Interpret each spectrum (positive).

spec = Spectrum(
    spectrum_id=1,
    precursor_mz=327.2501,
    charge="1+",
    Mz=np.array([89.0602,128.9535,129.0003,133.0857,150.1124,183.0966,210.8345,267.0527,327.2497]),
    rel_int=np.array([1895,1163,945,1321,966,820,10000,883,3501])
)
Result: By mass alone: 150.1124 C6H16NO3+, 133.0857 C6H13O3+, 89.0602 C4H9O2+. Possible markers: 89.0602 (polyethylene glycol unit). Elutes at 1698 s. CE 30.

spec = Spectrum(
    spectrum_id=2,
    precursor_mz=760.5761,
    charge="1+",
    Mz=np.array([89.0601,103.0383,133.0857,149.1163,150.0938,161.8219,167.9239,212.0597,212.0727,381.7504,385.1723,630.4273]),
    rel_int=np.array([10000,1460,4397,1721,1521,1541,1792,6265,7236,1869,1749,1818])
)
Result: By mass alone: 133.0857 C6H13O3+, 89.0601 C4H9O2+. Possible markers: 133.0857 (polyethylene glycol unit), 89.0601 (polyethylene glycol unit). Elutes at 1700 s. CE 30.

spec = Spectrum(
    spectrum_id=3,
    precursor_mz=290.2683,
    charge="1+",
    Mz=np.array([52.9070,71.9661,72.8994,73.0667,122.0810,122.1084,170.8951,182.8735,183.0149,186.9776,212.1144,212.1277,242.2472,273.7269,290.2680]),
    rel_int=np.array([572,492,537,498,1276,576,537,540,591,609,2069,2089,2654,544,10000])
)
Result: Ion formula probably C16H36NO3+. Elutes at 1698 s. CE 30.

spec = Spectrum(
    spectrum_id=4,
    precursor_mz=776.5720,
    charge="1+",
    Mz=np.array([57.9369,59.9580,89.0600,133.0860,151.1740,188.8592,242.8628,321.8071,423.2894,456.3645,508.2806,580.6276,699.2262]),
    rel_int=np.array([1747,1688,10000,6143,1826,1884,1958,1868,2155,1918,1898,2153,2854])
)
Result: By mass alone: 133.0860 C6H13O3+, 89.0600 C4H9O2+. Possible markers: 133.0860 (polyethylene glycol unit), 89.0600 (polyethylene glycol unit). Elutes at 1700 s. CE 30.

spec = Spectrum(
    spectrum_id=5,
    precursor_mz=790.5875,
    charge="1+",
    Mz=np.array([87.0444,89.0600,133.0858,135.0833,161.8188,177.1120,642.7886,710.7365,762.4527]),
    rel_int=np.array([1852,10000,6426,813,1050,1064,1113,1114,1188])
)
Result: Ion formula probably C39H84NO14+. Confidence 0.58. Elutes at 1700 s. CE 30.
Chance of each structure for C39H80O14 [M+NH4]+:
  CCCCCCCCCCCCCOCCOCCOCCOCCOCCOCCOCCOCCOCCOCCOCCOCCOCCO: 29%
  none of these: 71%
Annotated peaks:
  177.1120 C8H17O4+
  133.0858 C6H13O3+
  89.0600 C4H9O2+
  87.0444 C4H7O2+

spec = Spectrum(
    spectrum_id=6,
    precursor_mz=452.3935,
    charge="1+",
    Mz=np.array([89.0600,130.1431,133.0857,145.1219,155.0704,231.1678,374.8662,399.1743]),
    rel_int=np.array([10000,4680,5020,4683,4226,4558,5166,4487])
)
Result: Ion formula probably C24H54NO6+. The call may need more than this one scan. Confidence 0.61. Elutes at 1698 s. CE 30.
Chance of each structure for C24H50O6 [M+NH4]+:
  CCCCCCCCCCCCCCOCCOCCOCCOCCOCCO: 28%
  none of these: 72%
Annotated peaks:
  155.0704 C8H11O3+
  145.1219 C8H17O2+

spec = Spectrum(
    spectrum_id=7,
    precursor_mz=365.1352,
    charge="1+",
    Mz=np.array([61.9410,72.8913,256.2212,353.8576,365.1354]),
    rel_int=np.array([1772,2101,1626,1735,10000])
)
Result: Ion formula C20H22NaO5+; adduct and structure open. Another ion of the same compound would help confirm this. Elutes at 1699 s. CE 30.

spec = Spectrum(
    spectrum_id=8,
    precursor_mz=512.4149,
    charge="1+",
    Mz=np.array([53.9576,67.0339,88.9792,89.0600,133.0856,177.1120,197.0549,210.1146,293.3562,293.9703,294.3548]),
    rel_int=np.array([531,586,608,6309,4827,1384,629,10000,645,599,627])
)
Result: Likely formula C26H54O8 ([M+NH4]+, ion C26H58NO8+). Confidence 0.90. Elutes at 1699 s. CE 30.
Chance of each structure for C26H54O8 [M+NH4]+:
  Dodecylheptaglycol, CCCCCCCCCCCCOCCOCCOCCOCCOCCOCCOCCO: 30%
  none of these: 70%
Annotated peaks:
  177.1120 C8H17O4+
  133.0856 C6H13O3+
  89.0600 C4H9O2+

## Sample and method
MS platform: Thermo Q Exactive HF-X Orbitrap
Preparation in this study: Plasma fractionated by FPLC (Superose 6); lipids extracted with MTBE/methanol/water with SPLASH internal standard; reversed-phase C30 LC-MS, Q Exactive HF-X, polarity switching, 200-1400 m/z.
Run type: pooled QC
Method: reversed phase C30, polarity switching
This injection: material: Blood (plasma); sec fraction: QC Pool; chromatography: Reversed phase; Thermo Accucore C30 (150 x 2.1 mm, 2.6 µm)
Dataset: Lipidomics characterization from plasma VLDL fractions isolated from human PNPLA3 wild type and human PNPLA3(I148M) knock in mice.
